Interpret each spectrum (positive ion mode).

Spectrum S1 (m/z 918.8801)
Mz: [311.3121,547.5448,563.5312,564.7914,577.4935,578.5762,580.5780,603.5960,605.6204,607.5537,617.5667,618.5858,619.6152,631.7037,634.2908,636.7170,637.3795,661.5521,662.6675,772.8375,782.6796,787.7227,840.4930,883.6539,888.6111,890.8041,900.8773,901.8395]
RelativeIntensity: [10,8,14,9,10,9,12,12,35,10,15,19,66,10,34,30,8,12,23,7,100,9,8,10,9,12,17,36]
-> Tentative composition C59H116NO5+. A better scan would help confirm this. Observed at 4385 s.

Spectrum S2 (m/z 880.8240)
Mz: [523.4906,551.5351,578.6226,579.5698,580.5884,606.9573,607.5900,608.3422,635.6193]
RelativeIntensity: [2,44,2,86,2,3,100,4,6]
label: [null,"C36H71O3+",null,"C38H75O3+",null,null,null,null,null]
-> The ion is C55H110NO6+. Class: Glycerolipids. (p = 0.98). Observed at 4364 s.

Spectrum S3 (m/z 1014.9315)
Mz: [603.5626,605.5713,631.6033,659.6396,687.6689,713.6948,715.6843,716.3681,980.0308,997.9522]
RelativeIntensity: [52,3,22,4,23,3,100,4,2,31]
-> Tentative composition C65H124NO6+. A better scan would help confirm this. Observed at 4396 s.

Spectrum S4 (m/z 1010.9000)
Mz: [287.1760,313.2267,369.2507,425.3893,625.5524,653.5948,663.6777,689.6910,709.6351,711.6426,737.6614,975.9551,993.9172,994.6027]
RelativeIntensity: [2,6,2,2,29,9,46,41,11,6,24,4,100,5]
label: [null,null,null,null,"C42H73O3+",null,"C48H87+","C50H89+","C47H83NO3+•","C44H87O6+","C46H89O6+",null,null,null]
-> Tentative composition C65H120NO6+. A better scan would help confirm this. (p = 0.71). Observed at 4359 s.

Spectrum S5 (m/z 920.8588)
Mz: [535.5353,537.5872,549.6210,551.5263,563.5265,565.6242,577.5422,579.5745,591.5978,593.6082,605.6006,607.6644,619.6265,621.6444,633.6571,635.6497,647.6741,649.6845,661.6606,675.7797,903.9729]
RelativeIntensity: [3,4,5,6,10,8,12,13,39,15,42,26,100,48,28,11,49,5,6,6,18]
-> Tentative composition C58H114NO6+. Observed at 4346 s.

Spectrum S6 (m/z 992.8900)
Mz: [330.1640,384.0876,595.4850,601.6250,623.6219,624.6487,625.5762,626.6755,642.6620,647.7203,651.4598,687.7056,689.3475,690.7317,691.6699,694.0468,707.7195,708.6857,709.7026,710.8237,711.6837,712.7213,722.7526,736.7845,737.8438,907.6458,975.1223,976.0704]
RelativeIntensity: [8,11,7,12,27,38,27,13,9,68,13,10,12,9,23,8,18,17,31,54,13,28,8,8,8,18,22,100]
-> Tentative composition C65H118NO5+. A better scan would help confirm this. Observed at 4377 s.

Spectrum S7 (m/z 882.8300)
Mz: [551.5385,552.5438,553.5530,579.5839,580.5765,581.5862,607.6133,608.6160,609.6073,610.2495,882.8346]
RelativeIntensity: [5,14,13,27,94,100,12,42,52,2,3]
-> Tentative composition C55H110NO6+. What was isolated is the M+2 isotope of that ion. Observed at 4379 s.

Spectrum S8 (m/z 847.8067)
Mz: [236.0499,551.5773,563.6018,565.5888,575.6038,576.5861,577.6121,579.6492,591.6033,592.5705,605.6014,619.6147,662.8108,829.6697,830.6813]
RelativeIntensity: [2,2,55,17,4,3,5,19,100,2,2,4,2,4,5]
label: [null,null,null,"C38H77O2+",null,null,null,null,"C40H79O2+",null,null,null,null,null,null]
-> Tentative composition C55H107O5+. Observed at 4356 s.

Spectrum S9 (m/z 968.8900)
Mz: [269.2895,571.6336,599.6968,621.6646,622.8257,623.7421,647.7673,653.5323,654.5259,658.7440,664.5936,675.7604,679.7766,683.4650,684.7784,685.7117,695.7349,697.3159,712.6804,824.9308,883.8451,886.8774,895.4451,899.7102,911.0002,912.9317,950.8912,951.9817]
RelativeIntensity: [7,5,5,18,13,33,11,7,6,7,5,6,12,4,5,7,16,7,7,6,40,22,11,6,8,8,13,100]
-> Tentative composition C63H118NO5+. A better scan would help confirm this. Observed at 4389 s.

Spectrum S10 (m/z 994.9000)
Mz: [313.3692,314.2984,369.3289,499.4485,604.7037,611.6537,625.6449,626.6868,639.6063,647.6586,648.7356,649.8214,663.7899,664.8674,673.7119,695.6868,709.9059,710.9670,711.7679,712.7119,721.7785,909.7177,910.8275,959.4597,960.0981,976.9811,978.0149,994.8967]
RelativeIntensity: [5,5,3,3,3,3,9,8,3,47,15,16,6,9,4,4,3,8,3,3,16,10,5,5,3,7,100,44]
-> Tentative composition C65H118NO5+. What was isolated is the M+2 isotope of that ion. Observed at 4365 s.

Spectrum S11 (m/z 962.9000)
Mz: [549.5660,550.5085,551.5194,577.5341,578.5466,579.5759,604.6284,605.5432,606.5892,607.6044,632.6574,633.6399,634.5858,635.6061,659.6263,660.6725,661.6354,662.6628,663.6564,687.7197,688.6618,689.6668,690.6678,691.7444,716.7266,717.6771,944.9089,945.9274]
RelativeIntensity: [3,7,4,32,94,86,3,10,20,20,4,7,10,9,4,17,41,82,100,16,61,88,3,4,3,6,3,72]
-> Tentative composition C61H118NO6+. What was isolated is the M+2 isotope of that ion. Observed at 4343 s.

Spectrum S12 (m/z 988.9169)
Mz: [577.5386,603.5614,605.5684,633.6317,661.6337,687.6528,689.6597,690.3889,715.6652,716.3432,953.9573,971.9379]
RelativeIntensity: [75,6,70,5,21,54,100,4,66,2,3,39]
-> Tentative composition C63H122NO6+. (p = 0.76). Observed at 4404 s.

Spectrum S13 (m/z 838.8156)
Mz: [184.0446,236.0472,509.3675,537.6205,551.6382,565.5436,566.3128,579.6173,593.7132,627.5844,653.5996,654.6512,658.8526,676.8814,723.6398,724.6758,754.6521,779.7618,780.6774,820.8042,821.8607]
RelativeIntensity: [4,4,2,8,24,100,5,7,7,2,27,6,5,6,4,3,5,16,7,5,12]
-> Tentative composition C53H108NO5+. Observed at 4394 s.

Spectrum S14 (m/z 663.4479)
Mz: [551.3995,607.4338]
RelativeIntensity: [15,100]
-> The ion is C42H64O4P+. A better scan would help confirm this. Much of the strong signal is not assigned to this ion. Observed at 4368 s.

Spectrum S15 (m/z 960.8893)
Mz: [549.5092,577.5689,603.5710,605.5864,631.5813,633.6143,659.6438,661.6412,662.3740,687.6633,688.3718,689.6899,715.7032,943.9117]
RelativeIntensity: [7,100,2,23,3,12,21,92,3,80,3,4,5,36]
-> The ion is C61H118NO6+. A better scan would help confirm this. Observed at 4341 s.

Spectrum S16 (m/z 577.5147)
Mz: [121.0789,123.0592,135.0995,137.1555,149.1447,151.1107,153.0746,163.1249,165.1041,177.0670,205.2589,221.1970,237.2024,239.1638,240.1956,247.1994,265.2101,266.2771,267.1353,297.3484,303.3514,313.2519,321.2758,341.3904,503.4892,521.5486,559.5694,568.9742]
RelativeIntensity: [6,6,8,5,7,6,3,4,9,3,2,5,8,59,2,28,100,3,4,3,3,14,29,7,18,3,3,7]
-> Tentative composition C37H69O4+. Observed at 4375 s.

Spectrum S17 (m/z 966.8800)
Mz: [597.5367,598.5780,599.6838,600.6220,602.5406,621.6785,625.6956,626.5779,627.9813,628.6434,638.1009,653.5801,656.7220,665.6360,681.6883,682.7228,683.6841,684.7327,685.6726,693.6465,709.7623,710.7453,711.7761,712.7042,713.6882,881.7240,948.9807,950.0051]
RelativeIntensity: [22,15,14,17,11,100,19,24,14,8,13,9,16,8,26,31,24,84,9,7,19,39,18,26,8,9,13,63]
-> Tentative composition C61H117NNaO5+. This ion alone may not settle the call. Observed at 4374 s.

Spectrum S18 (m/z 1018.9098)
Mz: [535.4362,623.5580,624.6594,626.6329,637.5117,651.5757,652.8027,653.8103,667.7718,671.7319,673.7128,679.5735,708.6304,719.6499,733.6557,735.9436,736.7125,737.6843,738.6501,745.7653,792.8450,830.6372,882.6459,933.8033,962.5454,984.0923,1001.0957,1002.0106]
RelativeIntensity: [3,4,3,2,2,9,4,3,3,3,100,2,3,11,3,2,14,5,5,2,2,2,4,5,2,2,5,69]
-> Tentative composition C67H120NO5+. This ion alone may not settle the call. Observed at 4344 s.

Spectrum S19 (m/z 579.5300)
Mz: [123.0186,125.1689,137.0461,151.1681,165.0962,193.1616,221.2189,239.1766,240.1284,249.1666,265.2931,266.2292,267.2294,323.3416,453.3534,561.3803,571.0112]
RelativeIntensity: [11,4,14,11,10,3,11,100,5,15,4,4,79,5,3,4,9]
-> Tentative composition C37H71O4+. Observed at 4391 s.

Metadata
Organism or sample type: Homo sapiens
Acquired on: LTQ Orbitrap Velos
Preparation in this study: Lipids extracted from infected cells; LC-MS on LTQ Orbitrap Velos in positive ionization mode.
Treatment: icSARS-CoV delta ORF6 mutant infection
Method: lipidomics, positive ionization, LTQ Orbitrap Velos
Strain: 2B4
Time: 12 h post-infection
Dose: MOI 5
Material: cells
Project: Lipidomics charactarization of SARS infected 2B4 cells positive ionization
